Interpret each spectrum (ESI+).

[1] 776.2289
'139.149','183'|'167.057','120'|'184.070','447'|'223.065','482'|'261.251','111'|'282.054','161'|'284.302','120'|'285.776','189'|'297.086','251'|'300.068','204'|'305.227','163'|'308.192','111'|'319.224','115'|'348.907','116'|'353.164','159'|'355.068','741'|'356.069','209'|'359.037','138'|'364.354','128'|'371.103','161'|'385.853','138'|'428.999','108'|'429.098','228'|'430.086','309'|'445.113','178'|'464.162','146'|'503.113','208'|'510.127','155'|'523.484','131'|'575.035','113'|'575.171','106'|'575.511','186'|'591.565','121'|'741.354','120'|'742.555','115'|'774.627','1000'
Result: Reads as siloxane background ion. A better scan would help confirm this. Estimated probability 0.93. Observed at 547 s.

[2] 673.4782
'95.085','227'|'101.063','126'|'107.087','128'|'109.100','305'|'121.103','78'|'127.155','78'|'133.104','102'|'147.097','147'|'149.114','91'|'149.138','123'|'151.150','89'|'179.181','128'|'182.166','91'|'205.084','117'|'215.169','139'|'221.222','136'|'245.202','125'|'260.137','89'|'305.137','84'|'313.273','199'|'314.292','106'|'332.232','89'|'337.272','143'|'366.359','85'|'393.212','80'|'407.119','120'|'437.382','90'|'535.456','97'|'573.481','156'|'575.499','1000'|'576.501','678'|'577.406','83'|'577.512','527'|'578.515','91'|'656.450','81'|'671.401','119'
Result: Composition C37H70O8P+; not identified further. Observed at 544 s.

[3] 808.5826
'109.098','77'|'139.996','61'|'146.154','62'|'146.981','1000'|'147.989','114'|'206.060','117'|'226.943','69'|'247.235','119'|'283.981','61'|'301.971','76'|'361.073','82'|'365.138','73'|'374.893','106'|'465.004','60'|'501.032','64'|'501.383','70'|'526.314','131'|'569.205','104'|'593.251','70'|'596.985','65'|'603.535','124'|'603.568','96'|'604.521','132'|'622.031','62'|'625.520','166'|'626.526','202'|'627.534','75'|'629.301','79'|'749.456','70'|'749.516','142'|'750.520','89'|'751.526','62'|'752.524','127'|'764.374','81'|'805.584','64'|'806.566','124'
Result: Likely formula C44H84NO8P ([M+Na]+, ion C44H84NNaO8P+). Class: Glycerophospholipids. Estimated probability 0.74. Observed at 683 s.
Assigned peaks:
m/z 752.524 C40H76NNaO8P+ loss of C4H8
m/z 751.526 C41H77NaO8P+ loss of C3H7N
m/z 749.516 C41H75NaO8P+ loss of C3H9N
m/z 206.060 C14H8NO+
m/z 146.981 C2H5NaO4P+
m/z 146.154 C8H20NO+
m/z 139.996 C3H3NNaO4+

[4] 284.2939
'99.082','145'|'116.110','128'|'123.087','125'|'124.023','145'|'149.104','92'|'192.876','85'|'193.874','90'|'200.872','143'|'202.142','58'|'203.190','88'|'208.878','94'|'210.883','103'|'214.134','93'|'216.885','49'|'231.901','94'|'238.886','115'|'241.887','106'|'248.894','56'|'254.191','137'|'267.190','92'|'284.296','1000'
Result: Ion formula probably C18H38NO+. Observed at 569 s.

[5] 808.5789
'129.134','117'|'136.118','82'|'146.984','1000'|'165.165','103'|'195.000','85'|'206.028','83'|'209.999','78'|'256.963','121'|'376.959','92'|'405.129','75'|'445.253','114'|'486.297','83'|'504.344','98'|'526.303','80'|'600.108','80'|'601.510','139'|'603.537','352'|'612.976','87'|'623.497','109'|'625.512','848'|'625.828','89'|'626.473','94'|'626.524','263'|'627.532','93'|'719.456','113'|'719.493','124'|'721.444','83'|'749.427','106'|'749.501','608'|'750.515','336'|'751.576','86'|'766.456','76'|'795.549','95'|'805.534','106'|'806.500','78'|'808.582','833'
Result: Likely the lipid PC 36:2 (C44H84NO8P, [M+Na]+). Estimated probability 0.74. Observed at 730 s.
Assigned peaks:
m/z 808.582 precursor
m/z 750.515 C41H76NaO8P+•
m/z 146.984 C4H4O4P+

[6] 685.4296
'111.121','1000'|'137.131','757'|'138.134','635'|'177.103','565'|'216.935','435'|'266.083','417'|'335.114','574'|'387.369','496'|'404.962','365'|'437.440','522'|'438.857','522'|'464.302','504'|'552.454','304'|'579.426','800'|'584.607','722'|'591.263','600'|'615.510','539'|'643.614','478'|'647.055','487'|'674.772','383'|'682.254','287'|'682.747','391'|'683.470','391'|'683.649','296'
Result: Ion formula probably C42H63NaO4P+. This ion alone may not settle the call. Observed at 620 s.

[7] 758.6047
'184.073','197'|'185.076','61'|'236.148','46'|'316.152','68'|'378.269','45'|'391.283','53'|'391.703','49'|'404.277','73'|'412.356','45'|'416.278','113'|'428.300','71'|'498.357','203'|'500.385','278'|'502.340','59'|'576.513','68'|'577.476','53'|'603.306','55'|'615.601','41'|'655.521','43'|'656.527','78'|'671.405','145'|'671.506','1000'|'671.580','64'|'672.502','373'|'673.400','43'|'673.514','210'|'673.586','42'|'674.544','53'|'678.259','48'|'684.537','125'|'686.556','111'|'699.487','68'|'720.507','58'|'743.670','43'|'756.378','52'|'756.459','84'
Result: Ion formula probably C43H85NO7P+. Observed at 598 s.
Assigned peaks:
m/z 684.537 C39H75NO6P+ loss of C4H10O
m/z 674.544 C38H77NO6P+ loss of C5H8O
m/z 673.514 C38H74O7P+ loss of C5H11N
m/z 671.506 C38H72O7P+ loss of C5H13N
m/z 655.521 C42H72O3P+
m/z 500.385 C28H55NO4P+
m/z 498.357 C24H53NO7P+
m/z 412.356 C28H46NO+
m/z 391.283 C24H39O4+
m/z 184.073 C5H15NO4P+

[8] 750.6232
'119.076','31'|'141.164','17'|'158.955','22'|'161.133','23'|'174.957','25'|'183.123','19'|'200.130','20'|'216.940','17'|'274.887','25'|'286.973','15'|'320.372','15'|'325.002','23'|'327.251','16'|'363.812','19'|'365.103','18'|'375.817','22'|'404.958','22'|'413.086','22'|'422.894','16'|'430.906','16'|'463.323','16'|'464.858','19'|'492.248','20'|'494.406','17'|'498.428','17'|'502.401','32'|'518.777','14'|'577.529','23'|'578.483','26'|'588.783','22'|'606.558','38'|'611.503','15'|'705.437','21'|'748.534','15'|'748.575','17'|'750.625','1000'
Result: Ion formula probably C45H84NO7+. Observed at 734 s.

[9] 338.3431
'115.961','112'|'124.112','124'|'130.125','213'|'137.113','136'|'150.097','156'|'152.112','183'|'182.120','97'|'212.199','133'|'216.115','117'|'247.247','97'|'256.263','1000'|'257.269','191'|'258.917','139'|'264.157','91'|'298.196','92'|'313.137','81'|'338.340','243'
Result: Composition C22H44NO+; not identified further. A better scan would help confirm this. Observed at 587 s.

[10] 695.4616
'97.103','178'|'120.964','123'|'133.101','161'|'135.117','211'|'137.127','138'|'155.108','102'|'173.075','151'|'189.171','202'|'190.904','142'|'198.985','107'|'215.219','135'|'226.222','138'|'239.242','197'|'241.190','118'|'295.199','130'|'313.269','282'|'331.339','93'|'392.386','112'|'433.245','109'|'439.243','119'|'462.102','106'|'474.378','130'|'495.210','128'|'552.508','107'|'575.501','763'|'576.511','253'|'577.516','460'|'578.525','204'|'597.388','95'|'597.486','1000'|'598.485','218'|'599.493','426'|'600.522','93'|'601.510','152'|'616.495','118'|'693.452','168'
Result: Likely the lipid PA 34:2 (C37H69O8P, [M+Na]+). Observed at 557 s.

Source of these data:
Instrument: maXis
Method: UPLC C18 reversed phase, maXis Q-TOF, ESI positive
Run type: pooled QC
Data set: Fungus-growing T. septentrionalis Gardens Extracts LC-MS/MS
Tags: Trachymyrmex septentrionalis
